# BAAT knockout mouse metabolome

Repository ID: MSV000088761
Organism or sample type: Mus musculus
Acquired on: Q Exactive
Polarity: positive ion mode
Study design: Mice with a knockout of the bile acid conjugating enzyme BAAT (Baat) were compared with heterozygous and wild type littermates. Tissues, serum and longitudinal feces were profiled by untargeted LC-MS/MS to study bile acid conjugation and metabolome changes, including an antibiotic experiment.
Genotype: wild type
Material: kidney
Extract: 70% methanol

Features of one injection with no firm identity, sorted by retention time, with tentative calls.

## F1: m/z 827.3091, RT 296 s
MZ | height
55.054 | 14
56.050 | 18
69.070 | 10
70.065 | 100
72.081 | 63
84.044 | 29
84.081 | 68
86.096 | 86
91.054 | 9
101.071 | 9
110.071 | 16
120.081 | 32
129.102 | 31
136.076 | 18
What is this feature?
Low-mass fragments fit 136.076 C8H10NO+, 129.102 C6H13N2O+, 120.081 C8H10N+, 110.071 C5H8N3+, 101.071 C4H9N2O+, 91.054 C7H7+, 86.096 C5H12N+, 84.081 C5H10N+, 84.044 C4H6NO+, 72.081 C4H10N+, 70.065 C4H8N+, 69.070 C5H9+, 56.050 C3H6N+, 55.054 C4H7+. Commonly read as 136.076 (tyrosine immonium), 120.081 (phenylalanine immonium), 110.071 (histidine immonium), though other structures fit. No confident formula. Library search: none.

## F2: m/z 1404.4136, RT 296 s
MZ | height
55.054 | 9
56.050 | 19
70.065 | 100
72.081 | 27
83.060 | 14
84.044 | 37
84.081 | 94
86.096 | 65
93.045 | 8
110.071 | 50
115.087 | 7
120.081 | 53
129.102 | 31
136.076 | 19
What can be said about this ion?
Low-mass fragments fit 136.076 C8H10NO+, 129.102 C6H13N2O+, 120.081 C8H10N+, 115.087 C5H11N2O+, 110.071 C5H8N3+, 93.045 C5H5N2+, 86.096 C5H12N+, 84.081 C5H10N+, 84.044 C4H6NO+, 83.060 C4H7N2+, 72.081 C4H10N+, 70.065 C4H8N+, 56.050 C3H6N+, 55.054 C4H7+. Commonly read as 136.076 (tyrosine immonium), 120.081 (phenylalanine immonium), 110.071 (histidine immonium), though other structures fit. No confident formula. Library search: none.

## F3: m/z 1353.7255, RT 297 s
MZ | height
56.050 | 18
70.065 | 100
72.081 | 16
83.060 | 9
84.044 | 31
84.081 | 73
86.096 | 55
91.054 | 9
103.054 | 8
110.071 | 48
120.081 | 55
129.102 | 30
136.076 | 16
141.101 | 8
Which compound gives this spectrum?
Low-mass fragments fit 136.076 C8H10NO+, 129.102 C6H13N2O+, 120.081 C8H10N+, 110.071 C5H8N3+, 103.054 C8H7+, 91.054 C7H7+, 86.096 C5H12N+, 84.081 C5H10N+, 84.044 C4H6NO+, 83.060 C4H7N2+, 72.081 C4H10N+, 70.065 C4H8N+, 56.050 C3H6N+. Commonly read as 136.076 (tyrosine immonium), 120.081 (phenylalanine immonium), 110.071 (histidine immonium), though other structures fit. No confident formula. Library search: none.

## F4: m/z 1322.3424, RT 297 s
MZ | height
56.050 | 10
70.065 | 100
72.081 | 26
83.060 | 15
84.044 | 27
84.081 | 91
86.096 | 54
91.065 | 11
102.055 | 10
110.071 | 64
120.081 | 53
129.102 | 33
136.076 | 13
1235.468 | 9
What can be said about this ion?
Low-mass fragments fit 136.076 C8H10NO+, 129.102 C6H13N2O+, 120.081 C8H10N+, 110.071 C5H8N3+, 102.055 C4H8NO2+, 86.096 C5H12N+, 84.081 C5H10N+, 84.044 C4H6NO+, 83.060 C4H7N2+, 72.081 C4H10N+, 70.065 C4H8N+, 56.050 C3H6N+. Commonly read as 120.081 (phenylalanine immonium), 110.071 (histidine immonium), 86.096 (leucine or isoleucine immonium), though other structures fit. No confident formula. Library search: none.

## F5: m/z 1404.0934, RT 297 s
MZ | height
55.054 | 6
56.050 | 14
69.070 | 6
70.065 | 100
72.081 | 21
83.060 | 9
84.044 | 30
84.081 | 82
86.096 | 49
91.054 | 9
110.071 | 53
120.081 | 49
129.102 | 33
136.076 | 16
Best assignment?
Low-mass fragments fit 136.076 C8H10NO+, 129.102 C6H13N2O+, 120.081 C8H10N+, 110.071 C5H8N3+, 91.054 C7H7+, 86.096 C5H12N+, 84.081 C5H10N+, 84.044 C4H6NO+, 83.060 C4H7N2+, 72.081 C4H10N+, 70.065 C4H8N+, 69.070 C5H9+, 56.050 C3H6N+, 55.054 C4H7+. Commonly read as 136.076 (tyrosine immonium), 120.081 (phenylalanine immonium), 110.071 (histidine immonium), though other structures fit. No confident formula. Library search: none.

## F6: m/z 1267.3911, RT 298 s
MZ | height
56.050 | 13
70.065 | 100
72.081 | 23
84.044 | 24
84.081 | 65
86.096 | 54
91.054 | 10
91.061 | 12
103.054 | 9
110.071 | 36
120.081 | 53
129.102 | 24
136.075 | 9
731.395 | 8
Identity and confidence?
Low-mass fragments fit 136.075 C8H10NO+, 129.102 C6H13N2O+, 120.081 C8H10N+, 110.071 C5H8N3+, 103.054 C8H7+, 91.054 C7H7+, 86.096 C5H12N+, 84.081 C5H10N+, 84.044 C4H6NO+, 72.081 C4H10N+, 70.065 C4H8N+, 56.050 C3H6N+. Commonly read as 120.081 (phenylalanine immonium), 110.071 (histidine immonium), 86.096 (leucine or isoleucine immonium), though other structures fit. No confident formula. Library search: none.

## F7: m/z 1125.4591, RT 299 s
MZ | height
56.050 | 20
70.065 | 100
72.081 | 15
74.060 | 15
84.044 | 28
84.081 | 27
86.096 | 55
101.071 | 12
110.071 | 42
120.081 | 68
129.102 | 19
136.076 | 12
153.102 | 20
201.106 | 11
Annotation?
Low-mass fragments fit 153.102 C8H13N2O+, 136.076 C8H10NO+, 129.102 C6H13N2O+, 120.081 C8H10N+, 110.071 C5H8N3+, 101.071 C4H9N2O+, 86.096 C5H12N+, 84.081 C5H10N+, 84.044 C4H6NO+, 74.060 C3H8NO+, 72.081 C4H10N+, 70.065 C4H8N+, 56.050 C3H6N+. Commonly read as 120.081 (phenylalanine immonium), 110.071 (histidine immonium), 86.096 (leucine or isoleucine immonium), though other structures fit. No confident formula. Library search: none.

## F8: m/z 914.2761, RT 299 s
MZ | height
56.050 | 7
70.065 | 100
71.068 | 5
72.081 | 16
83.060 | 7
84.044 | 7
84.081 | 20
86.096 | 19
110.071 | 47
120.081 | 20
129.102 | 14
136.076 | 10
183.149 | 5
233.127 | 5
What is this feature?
Low-mass fragments fit 136.076 C8H10NO+, 129.102 C6H13N2O+, 120.081 C8H10N+, 110.071 C5H8N3+, 86.096 C5H12N+, 84.081 C5H10N+, 84.044 C4H6NO+, 83.060 C4H7N2+, 72.081 C4H10N+, 70.065 C4H8N+, 56.050 C3H6N+. Commonly read as 120.081 (phenylalanine immonium), 110.071 (histidine immonium), 86.096 (leucine or isoleucine immonium), though other structures fit. No confident formula. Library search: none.

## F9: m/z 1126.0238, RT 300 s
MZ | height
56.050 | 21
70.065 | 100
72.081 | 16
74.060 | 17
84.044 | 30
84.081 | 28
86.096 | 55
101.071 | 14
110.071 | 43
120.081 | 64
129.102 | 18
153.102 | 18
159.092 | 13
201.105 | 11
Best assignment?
Low-mass fragments fit 159.092 C10H11N2+, 153.102 C8H13N2O+, 129.102 C6H13N2O+, 120.081 C8H10N+, 110.071 C5H8N3+, 101.071 C4H9N2O+, 86.096 C5H12N+, 84.081 C5H10N+, 84.044 C4H6NO+, 74.060 C3H8NO+, 72.081 C4H10N+, 70.065 C4H8N+, 56.050 C3H6N+. Commonly read as 120.081 (phenylalanine immonium), 110.071 (histidine immonium), 86.096 (leucine or isoleucine immonium), though other structures fit. No confident formula. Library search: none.

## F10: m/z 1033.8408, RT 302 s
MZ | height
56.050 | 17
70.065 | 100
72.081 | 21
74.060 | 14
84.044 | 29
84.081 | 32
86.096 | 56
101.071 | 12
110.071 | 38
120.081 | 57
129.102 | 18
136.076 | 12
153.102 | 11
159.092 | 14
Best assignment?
Low-mass fragments fit 159.092 C10H11N2+, 153.102 C8H13N2O+, 136.076 C8H10NO+, 129.102 C6H13N2O+, 120.081 C8H10N+, 110.071 C5H8N3+, 101.071 C4H9N2O+, 86.096 C5H12N+, 84.081 C5H10N+, 84.044 C4H6NO+, 74.060 C3H8NO+, 72.081 C4H10N+, 70.065 C4H8N+, 56.050 C3H6N+. Commonly read as 120.081 (phenylalanine immonium), 110.071 (histidine immonium), 86.096 (leucine or isoleucine immonium), though other structures fit. No confident formula. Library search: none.

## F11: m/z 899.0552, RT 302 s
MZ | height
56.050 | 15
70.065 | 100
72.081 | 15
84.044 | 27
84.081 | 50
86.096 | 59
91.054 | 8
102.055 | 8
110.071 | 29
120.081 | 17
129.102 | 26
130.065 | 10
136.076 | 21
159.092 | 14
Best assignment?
Low-mass fragments fit 159.092 C10H11N2+, 136.076 C8H10NO+, 130.065 C9H8N+, 129.102 C6H13N2O+, 120.081 C8H10N+, 110.071 C5H8N3+, 102.055 C4H8NO2+, 91.054 C7H7+, 86.096 C5H12N+, 84.081 C5H10N+, 84.044 C4H6NO+, 72.081 C4H10N+, 70.065 C4H8N+, 56.050 C3H6N+. Commonly read as 136.076 (tyrosine immonium), 120.081 (phenylalanine immonium), 110.071 (histidine immonium), though other structures fit. No confident formula. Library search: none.

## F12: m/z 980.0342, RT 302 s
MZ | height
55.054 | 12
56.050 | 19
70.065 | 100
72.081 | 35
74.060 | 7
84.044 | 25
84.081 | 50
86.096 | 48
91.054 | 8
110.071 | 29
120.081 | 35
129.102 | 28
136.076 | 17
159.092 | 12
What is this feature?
Low-mass fragments fit 159.092 C10H11N2+, 136.076 C8H10NO+, 129.102 C6H13N2O+, 120.081 C8H10N+, 110.071 C5H8N3+, 91.054 C7H7+, 86.096 C5H12N+, 84.081 C5H10N+, 84.044 C4H6NO+, 74.060 C3H8NO+, 72.081 C4H10N+, 70.065 C4H8N+, 56.050 C3H6N+, 55.054 C4H7+. Commonly read as 136.076 (tyrosine immonium), 120.081 (phenylalanine immonium), 110.071 (histidine immonium), though other structures fit. No confident formula. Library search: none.

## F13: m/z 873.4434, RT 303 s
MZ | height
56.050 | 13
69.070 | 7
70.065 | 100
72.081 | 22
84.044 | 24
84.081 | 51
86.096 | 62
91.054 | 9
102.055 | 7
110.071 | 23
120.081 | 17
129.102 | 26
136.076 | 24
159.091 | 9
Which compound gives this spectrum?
Low-mass fragments fit 159.091 C10H11N2+, 136.076 C8H10NO+, 129.102 C6H13N2O+, 120.081 C8H10N+, 110.071 C5H8N3+, 102.055 C4H8NO2+, 91.054 C7H7+, 86.096 C5H12N+, 84.081 C5H10N+, 84.044 C4H6NO+, 72.081 C4H10N+, 70.065 C4H8N+, 69.070 C5H9+, 56.050 C3H6N+. Commonly read as 136.076 (tyrosine immonium), 120.081 (phenylalanine immonium), 110.071 (histidine immonium), though other structures fit. No confident formula. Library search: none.

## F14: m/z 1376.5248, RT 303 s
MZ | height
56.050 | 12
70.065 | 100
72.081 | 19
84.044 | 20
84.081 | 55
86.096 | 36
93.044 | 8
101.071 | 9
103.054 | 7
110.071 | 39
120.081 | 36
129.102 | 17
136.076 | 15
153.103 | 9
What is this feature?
Low-mass fragments fit 136.076 C8H10NO+, 129.102 C6H13N2O+, 120.081 C8H10N+, 110.071 C5H8N3+, 103.054 C8H7+, 101.071 C4H9N2O+, 93.044 C5H5N2+, 86.096 C5H12N+, 84.081 C5H10N+, 84.044 C4H6NO+, 72.081 C4H10N+, 70.065 C4H8N+, 56.050 C3H6N+. Commonly read as 120.081 (phenylalanine immonium), 110.071 (histidine immonium), 86.096 (leucine or isoleucine immonium), though other structures fit. No confident formula. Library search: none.

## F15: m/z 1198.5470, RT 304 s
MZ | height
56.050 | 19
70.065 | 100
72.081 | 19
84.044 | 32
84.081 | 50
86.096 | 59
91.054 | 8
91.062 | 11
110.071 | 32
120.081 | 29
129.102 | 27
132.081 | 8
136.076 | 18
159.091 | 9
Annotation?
Low-mass fragments fit 159.091 C10H11N2+, 136.076 C8H10NO+, 132.081 C9H10N+, 129.102 C6H13N2O+, 120.081 C8H10N+, 110.071 C5H8N3+, 91.054 C7H7+, 86.096 C5H12N+, 84.081 C5H10N+, 84.044 C4H6NO+, 72.081 C4H10N+, 70.065 C4H8N+, 56.050 C3H6N+. Commonly read as 136.076 (tyrosine immonium), 120.081 (phenylalanine immonium), 110.071 (histidine immonium), though other structures fit. No confident formula. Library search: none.
